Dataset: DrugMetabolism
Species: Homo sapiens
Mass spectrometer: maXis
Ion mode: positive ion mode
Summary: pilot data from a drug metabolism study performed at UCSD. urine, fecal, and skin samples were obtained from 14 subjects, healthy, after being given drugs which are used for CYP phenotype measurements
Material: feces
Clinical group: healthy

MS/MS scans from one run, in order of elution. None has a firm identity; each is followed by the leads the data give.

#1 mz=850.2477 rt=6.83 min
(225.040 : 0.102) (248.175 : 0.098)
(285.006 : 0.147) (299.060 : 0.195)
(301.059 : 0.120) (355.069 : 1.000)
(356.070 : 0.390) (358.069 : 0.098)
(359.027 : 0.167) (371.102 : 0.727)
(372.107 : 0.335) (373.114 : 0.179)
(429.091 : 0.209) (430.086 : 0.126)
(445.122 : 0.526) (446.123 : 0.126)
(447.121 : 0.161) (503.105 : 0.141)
Likely siloxane background ion. This scan alone may not settle the call.

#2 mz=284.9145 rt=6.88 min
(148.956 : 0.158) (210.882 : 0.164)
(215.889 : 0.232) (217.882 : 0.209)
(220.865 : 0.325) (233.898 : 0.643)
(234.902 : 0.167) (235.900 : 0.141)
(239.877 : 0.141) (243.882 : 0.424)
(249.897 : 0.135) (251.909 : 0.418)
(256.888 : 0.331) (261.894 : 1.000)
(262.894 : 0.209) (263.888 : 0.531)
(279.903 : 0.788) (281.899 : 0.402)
Likely inorganic or metal-containing ion.

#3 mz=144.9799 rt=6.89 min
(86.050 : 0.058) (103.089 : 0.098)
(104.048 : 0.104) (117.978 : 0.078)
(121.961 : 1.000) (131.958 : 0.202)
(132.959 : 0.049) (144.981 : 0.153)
Likely inorganic or metal-containing ion.

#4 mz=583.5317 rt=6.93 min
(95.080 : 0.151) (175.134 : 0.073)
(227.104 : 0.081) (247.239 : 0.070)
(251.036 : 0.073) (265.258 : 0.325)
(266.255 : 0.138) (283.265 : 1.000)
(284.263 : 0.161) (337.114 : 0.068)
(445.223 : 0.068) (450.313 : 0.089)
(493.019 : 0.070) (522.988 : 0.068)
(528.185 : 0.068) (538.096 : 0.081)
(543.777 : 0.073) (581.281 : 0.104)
C36H71O5+; most likely C36H70O5 as [M+H]+. No structure assigned. Class: Fatty Acyls. This scan alone may not settle the call.
Chance of each structure for C36H70O5 [M+H]+: 12-(12-hydroxyoctadecanoyloxy)octadecanoic acid, CCCCCCC(O)CCCCCCCCCCC(=O)OC(CCCCCC)CCCCCCCCCCC(=O)O (10%); 12-(7-hydroxyoctadecanoyloxy)octadecanoic acid, CCCCCCCCCCCC(O)CCCCCC(=O)OC(CCCCCC)CCCCCCCCCCC(=O)O (5%); other (85%)
Assigned peaks: 283.265 C18H35O2+; 247.239 C18H31+

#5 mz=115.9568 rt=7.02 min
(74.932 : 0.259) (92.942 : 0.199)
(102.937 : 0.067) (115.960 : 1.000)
Likely inorganic or metal-containing ion.

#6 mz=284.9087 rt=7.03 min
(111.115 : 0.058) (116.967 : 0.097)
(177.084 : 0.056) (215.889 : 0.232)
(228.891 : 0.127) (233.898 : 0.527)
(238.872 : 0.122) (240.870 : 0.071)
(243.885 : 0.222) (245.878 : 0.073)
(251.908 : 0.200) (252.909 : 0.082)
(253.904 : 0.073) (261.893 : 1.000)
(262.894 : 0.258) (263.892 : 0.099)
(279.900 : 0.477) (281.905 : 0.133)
Likely inorganic or metal-containing ion.

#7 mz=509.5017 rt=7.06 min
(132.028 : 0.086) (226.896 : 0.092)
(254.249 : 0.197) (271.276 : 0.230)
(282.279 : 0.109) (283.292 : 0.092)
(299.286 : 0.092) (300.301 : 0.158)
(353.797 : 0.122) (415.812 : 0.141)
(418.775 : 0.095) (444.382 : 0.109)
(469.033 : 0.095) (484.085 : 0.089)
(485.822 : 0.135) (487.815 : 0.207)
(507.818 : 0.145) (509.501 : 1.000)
Ion formula C32H65N2O2+; adduct and structure open. This scan alone may not settle the call.

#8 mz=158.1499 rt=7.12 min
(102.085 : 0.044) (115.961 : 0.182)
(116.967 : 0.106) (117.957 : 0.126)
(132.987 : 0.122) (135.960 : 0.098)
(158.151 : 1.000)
Likely inorganic or metal-containing ion. This scan alone may not settle the call.

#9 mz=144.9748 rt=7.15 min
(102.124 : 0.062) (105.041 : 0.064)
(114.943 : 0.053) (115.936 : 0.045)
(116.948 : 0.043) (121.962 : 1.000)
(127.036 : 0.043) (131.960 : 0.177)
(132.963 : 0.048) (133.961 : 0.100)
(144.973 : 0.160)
Likely inorganic or metal-containing ion. This scan alone may not settle the call.

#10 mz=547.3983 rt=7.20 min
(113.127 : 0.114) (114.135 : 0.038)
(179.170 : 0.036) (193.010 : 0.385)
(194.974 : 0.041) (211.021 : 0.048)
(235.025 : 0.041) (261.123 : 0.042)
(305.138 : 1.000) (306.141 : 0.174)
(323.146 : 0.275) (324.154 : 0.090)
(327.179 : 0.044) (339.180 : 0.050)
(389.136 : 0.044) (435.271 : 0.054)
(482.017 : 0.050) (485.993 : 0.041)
Tentatively Tris(2-ethylhexyl)trimellitate, CCCCC(CC)COC(=O)c1ccc(C(=O)OCC(CC)CCCC)c(C(=O)OCC(CC)CCCC)c1 or a related isomer (C33H54O6, [M+H]+). This scan alone may not settle the call.
Chance of each structure for C33H54O6 [M+H]+: Tris(2-ethylhexyl)trimellitate, CCCCC(CC)COC(=O)c1ccc(C(=O)OCC(CC)CCCC)c(C(=O)OCC(CC)CCCC)c1 (35%); trioctyl benzene-1,2,4-tricarboxylate, CCCCCCCCOC(=O)c1ccc(C(=O)OCCCCCCCC)c(C(=O)OCCCCCCCC)c1 (16%); tris(2-methylheptyl) benzene-1,2,4-tricarboxylate, CCCCCC(C)COC(=O)c1ccc(C(=O)OCC(C)CCCCC)c(C(=O)OCC(C)CCCCC)c1 (9%); CCCCCC(C)COC(=O)c1ccc(C(=O)OCCC(C)CCCC)c(C(=O)OCCCCC(C)CC)c1 (3%); other (37%)
Assigned peaks: 435.271 C25H39O6+ (loss of C8H16); 339.180 C18H27O6+; 327.179 C17H27O6+; 323.146 C17H23O6+; 305.138 C17H21O5+; 211.021 C9H7O6+

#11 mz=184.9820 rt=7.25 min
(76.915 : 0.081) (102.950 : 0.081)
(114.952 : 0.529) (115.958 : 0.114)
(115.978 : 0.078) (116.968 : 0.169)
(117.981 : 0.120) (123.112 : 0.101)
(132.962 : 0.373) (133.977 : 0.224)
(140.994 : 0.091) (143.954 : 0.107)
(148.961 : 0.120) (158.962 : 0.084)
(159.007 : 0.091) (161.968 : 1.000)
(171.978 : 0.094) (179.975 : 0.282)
Likely inorganic or metal-containing ion.

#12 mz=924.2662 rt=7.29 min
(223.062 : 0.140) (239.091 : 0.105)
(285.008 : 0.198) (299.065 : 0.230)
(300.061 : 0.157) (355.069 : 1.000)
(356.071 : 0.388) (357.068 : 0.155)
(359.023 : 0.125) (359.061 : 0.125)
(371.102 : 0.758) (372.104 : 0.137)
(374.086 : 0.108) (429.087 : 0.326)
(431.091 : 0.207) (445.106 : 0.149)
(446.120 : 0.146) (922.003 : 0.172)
Likely siloxane background ion. This scan alone may not settle the call.

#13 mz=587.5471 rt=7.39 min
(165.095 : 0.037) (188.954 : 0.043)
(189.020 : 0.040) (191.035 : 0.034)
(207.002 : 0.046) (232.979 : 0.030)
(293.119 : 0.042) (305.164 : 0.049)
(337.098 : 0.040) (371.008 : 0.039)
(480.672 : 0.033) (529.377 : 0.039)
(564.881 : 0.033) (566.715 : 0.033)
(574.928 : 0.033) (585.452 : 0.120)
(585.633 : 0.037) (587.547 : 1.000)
Ion formula C36H72N2NaO2+; adduct and structure open. Another ion of the same compound would help confirm this.

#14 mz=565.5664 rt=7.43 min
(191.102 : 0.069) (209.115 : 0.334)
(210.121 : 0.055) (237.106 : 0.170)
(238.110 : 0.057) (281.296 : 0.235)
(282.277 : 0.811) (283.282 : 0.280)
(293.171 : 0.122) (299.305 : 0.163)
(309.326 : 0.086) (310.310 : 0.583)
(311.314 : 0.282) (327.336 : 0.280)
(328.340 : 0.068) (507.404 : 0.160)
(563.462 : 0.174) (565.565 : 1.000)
Likely N-[2-(hexadecanoylamino)ethyl]octadecanamide, CCCCCCCCCCCCCCCCCC(=O)NCCNC(=O)CCCCCCCCCCCCCCC or a close isomer (C36H72N2O2, [M+H]+). Class: Fatty Acyls.
Chance of each structure for C36H72N2O2 [M+H]+: N-[2-(hexadecanoylamino)ethyl]octadecanamide, CCCCCCCCCCCCCCCCCC(=O)NCCNC(=O)CCCCCCCCCCCCCCC (77%); other (23%)
Assigned peaks: 565.565 C36H73N2O2+ (precursor); 327.336 C20H43N2O+; 310.310 C20H40NO+; 309.326 C20H41N2+; 299.305 C18H39N2O+; 282.277 C18H36NO+; 281.296 C18H37N2+

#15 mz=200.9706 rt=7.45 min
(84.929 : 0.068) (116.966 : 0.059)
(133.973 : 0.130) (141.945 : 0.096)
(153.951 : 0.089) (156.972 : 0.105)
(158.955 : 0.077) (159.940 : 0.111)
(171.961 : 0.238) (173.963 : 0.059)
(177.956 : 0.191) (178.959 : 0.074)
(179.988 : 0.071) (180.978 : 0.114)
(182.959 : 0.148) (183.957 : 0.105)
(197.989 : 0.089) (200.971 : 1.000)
Likely inorganic or metal-containing ion. This scan alone may not settle the call.
